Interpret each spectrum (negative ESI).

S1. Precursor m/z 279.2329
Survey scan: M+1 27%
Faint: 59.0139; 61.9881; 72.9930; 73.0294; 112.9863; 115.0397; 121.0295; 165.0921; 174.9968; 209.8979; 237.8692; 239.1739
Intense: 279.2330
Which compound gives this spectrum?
Ion formula C18H31O2-; adduct and structure open. Retention time: 1296 s. Energy setting: 30.

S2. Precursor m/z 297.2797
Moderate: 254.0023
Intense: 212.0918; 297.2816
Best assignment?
Best ion formula, uncertain: C19H37O2-. This scan alone may not settle the call. The spectrum may be mixed. Retention time: 1298 s. Energy setting: 30.

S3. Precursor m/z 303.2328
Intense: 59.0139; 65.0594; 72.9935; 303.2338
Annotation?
Ion formula C20H31O2-; adduct and structure open. This scan alone may not settle the call. The spectrum may be mixed. Retention time: 1298 s. Energy setting: 30.

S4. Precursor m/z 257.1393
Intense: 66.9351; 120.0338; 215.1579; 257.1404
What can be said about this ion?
Ion formula C13H21O5-; adduct and structure open. This scan alone may not settle the call. The spectrum may be mixed. Retention time: 1296 s. Energy setting: 30.

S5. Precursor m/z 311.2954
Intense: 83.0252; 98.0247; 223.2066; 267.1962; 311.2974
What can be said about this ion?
C20H39O2-; most likely C20H40O2 as [M-H]-. No structure assigned. The spectrum may be mixed. Retention time: 1297 s. Energy setting: 30.

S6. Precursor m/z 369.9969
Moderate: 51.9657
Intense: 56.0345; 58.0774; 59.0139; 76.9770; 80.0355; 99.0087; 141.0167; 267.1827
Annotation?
Best ion formula, uncertain: C13H6F6NO3S-. This scan alone may not settle the call. The spectrum may be mixed. Retention time: 1297 s. Energy setting: 30.

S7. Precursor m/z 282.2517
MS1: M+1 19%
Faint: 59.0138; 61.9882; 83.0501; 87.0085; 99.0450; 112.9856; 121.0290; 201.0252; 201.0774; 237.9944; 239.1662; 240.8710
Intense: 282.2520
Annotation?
Unassigned. Retention time: 1300 s. Energy setting: 30.

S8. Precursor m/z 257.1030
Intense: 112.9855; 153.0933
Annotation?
Ion formula C12H17O6-; adduct and structure open. This scan alone may not settle the call. The spectrum may be mixed. Retention time: 1297 s. Energy setting: 30.

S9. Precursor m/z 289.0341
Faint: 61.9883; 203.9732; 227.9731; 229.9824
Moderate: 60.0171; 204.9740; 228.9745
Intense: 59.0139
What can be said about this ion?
Unknown. The spectrum may be mixed. Retention time: 1299 s. Energy setting: 30.

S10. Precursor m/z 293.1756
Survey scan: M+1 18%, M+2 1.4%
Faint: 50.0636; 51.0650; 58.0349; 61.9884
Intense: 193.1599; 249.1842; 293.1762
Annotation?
C17H25O4-; most likely C17H26O4 as [M-H]-. No structure assigned. This scan alone may not settle the call. Confidence 0.76. Retention time: 1297 s. Energy setting: 30.
Fragment ions: m/z 293.1762 precursor; m/z 193.1599 C13H21O-
Ranked candidates for C17H26O4 [M-H]-: CC(C(=O)O)C(=O)OC1(C(C)C)C2CC3CC(C2)CC1C3 (16%); CC(C(=O)O)C(=O)OC1(C(C)C)CC2CC1C1CCCC21 (7%); CC(C(=O)O)C(=O)OC(C)(C)C1CC2CC1C1CCCC21 (3%); CC(C(=O)O)C(=O)OC(C)(C)C12CC3CC(CC(C3)C1)C2 (3%); something else (71%)

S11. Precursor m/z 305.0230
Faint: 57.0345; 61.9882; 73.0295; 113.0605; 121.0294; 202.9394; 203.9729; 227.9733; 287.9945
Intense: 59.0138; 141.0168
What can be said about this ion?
Reads as salt cluster ion (C8H12O8Na3-). Confidence 0.97. The spectrum may be mixed. Retention time: 1299 s. Energy setting: 30.

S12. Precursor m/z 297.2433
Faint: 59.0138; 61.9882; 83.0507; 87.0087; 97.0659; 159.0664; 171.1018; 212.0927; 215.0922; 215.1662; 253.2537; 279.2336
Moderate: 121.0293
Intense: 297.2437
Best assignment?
Ion formula C18H33O3-; adduct and structure open. The spectrum may be mixed. Retention time: 1298 s. Energy setting: 30.

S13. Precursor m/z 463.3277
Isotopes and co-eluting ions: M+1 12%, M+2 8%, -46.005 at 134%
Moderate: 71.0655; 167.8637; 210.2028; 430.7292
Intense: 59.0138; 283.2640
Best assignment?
Best ion formula, uncertain: C24H47O8-. This scan alone may not settle the call. Confidence 0.71. Retention time: 1297 s. Energy setting: 30.
Fragment ions: m/z 283.2640 C18H35O2-; m/z 59.0138 C2H3O2-

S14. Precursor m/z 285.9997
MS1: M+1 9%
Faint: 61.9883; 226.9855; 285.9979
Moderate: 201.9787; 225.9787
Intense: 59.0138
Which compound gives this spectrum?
Precursor loses C2H4O2 to 225.9787. Formula candidates: C6H10ClN3O6P- 0.17; C5H10N3O7P2- 0.13; C7H10Cl2N3O5- 0.10. Retention time: 1297 s. Energy setting: 30.

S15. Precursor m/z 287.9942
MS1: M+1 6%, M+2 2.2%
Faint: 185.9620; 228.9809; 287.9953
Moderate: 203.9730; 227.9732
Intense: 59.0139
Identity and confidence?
Precursor loses C2H4O2 to 227.9732. Formula candidates: C8H8N3O5P2- 0.61; C6H11NO8PS- 0.14. The first would be C8H9N3O5P2 as [M-H]-. If C8H8N3O5P2-: fragments: 227.9732 C6H4N3O3P2-, 203.9730 C4H4N3O3P2-, 59.0139 C2H3O2-. Retention time: 1296 s. Energy setting: 30.

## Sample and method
Organism: Caenorhabditis elegans
Acquired on: Thermo Orbitrap ID-X Tribrid
Preparation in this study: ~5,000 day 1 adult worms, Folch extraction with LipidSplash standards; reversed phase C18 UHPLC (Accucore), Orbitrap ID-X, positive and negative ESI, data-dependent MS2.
Genotype: wild type
Time: day 1 adult
Material: whole worms (day 1 adults)
Method: negative mode lipidomics, C18
Medium: NGM plates with OP50, 51 mM NaCl
Dataset: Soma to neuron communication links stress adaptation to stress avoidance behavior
